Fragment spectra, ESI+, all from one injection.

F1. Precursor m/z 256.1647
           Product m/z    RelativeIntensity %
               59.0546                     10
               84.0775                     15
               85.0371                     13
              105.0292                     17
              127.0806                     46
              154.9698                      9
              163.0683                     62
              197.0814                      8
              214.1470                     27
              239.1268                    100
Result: Best ion formula, uncertain: C12H22N3O3+. A better scan would help confirm this. Eluted at 0.1 min.

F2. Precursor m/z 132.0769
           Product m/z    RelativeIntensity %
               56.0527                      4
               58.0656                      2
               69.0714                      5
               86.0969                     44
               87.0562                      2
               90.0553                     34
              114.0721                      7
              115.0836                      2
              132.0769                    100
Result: Ion formula C4H10N3O2+; adduct and structure open. Eluted at 0.3 min.

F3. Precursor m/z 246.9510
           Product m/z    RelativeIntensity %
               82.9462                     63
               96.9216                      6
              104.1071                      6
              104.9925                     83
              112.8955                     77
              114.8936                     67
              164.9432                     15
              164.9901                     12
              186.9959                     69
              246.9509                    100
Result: Reads as inorganic or metal-containing ion. Estimated probability 0.80. Eluted at 0.3 min.

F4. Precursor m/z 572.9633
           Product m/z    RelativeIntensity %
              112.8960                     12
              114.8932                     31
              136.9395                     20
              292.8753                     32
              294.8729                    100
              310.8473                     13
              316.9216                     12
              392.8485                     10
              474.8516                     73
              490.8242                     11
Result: Reads as inorganic or metal-containing ion. Estimated probability 0.80. Eluted at 0.4 min.

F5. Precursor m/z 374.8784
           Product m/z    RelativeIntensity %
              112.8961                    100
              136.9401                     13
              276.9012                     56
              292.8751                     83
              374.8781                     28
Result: Reads as inorganic or metal-containing ion. Estimated probability 0.80. Eluted at 0.4 min.

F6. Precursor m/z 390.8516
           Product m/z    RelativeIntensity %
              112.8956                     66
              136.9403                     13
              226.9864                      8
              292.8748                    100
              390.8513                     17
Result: Reads as inorganic or metal-containing ion. Estimated probability 0.80. Eluted at 0.4 min.

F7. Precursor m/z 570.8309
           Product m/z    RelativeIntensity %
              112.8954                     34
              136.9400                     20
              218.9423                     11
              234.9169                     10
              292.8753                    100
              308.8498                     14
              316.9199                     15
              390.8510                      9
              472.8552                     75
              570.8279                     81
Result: Reads as inorganic or metal-containing ion. Estimated probability 0.80. Eluted at 0.4 min.

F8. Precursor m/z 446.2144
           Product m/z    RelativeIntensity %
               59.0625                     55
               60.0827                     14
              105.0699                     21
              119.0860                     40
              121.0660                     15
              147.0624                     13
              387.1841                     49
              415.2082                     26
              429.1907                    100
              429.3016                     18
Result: Neutral losses: NH3 to 429.1907. Fragments with one fitting formula: 119.0860 C9H11+, 105.0699 C8H9+. Eluted at 0.5 min.

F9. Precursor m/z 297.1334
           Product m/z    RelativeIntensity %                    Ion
              105.0700                     11                C8H9+
              107.0841                      9
              133.0656                    100               C9H9O+
              134.0618                      5
              185.0114                      8
              210.1591                      5
              243.2117                      6
              279.1279                     12
              279.2319                     13
              280.2243                     32
Result: C15H21O6+; most likely C15H20O6 as [M+H]+. No structure assigned. A better scan would help confirm this. Estimated probability 0.88. Eluted at 0.6 min.

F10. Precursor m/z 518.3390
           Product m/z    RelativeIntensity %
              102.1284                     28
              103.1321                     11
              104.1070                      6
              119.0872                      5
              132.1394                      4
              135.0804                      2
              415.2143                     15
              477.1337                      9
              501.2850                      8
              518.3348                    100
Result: Fragments with one fitting formula: 132.1394 C7H18NO+, 104.1070 C5H14NO+, 102.1284 C6H16N+. Eluted at 0.7 min.

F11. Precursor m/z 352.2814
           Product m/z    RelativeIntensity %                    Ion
              159.1174                      4              C12H15+
              161.1310                      4
              173.1302                      6
              199.1465                      4
              225.1598                      5
              273.2204                      4             C19H29O+
              281.2249                     21              C21H29+
              299.2361                     54             C21H31O+
              317.2469                     57            C21H33O2+
              352.2845                    100 C21H38NO3+ precursor
Result: C21H38NO3+; most likely C21H34O3 as [M+NH4]+. No structure assigned. Likely class: Steroids and steroid derivatives. Estimated probability 0.89. Eluted at 0.8 min.
Chance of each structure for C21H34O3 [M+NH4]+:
  5alpha-pregnan-3alpha,11beta-diol-20-one, CC(=O)C1CCC2C3CCC4CC(O)CCC4(C)C3C(O)CC12C (14%)
  CC(=O)C1CCC2C3CC(O)C4CC(O)CCC4(C)C3CCC12C (10%)
  3alpha,12alpha-Dihydroxy-5beta-pregnan-20-one, CC(=O)C1CCC2C3CCC4CC(O)CCC4(C)C3CC(O)C12C (4%)
  CC(=O)C1(O)CCC2C3CCC4CC(O)CCC4(C)C3CCC21C (4%)
  not listed (68%)

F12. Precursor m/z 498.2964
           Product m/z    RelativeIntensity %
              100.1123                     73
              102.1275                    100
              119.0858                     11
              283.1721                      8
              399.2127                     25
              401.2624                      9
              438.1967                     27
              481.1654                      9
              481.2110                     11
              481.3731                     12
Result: Fragments with one fitting formula: 119.0858 C9H11+, 102.1275 C6H16N+, 100.1123 C6H14N+. Eluted at 0.9 min.

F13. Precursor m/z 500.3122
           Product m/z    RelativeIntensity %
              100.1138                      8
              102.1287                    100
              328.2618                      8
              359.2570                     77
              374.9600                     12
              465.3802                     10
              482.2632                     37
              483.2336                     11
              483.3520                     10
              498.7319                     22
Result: Fragments with one fitting formula: 102.1287 C6H16N+. Eluted at 1.0 min.

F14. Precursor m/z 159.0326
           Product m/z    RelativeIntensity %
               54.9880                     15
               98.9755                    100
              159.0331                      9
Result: Reads as inorganic or metal-containing ion. Estimated probability 0.80. Eluted at 1.0 min.

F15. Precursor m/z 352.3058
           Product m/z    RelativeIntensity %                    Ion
               74.0981                      9
               89.0617                     10
              133.0862                     11
              177.1115                      6
              195.1216                     38
              335.2777                    100            C18H39O5+
              352.3043                     32 C18H42NO5+ precursor
Result: Best ion formula, uncertain: C18H42NO5+. This spectrum alone may not be enough to confirm it. Estimated probability 0.58. Eluted at 1.2 min.
Chance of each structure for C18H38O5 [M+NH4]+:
  2-[2-[2-(2-decoxyethoxy)ethoxy]ethoxy]ethanol, CCCCCCCCCCOCCOCCOCCOCCO (17%)
  2-[2-[2-(2-decan-2-yloxyethoxy)ethoxy]ethoxy]ethanol, CCCCCCCCC(C)OCCOCCOCCOCCO (10%)
  not listed (73%)

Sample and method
Organism: Rattus norvegicus
Study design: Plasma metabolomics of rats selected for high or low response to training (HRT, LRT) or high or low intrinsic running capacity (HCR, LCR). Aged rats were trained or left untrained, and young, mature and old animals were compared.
This injection: method: RP LC-QTOF; treatment: 8 weeks exercise training; time: 106 week of age; material: plasma; sex: Female; strain: high responder to training (HRT)
Title: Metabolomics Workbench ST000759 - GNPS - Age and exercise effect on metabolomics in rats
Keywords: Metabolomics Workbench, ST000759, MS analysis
